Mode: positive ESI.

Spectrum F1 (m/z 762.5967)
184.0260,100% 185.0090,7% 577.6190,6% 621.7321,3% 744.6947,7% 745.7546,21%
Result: Best ion formula, uncertain: C42H85NO8P+. Much of the strong signal is not assigned to this ion. Retention time: 74.4 min.

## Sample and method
Species: Mus musculus
Mass spectrometer: LTQ Orbitrap Velos
Study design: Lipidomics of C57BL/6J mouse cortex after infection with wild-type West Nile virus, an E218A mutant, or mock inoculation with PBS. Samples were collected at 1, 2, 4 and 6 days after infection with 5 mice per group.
Sample: time: 1 days; treatment: mock (PBS); material: brain cortex; method: LC-MS/MS lipidomics, positive mode, C18 150 mm; strain: C57BL/6J; extract: MPLEx chloroform/methanol, lipid phase
Project: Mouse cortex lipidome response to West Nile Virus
Tags: omics, lipidomics, WNV
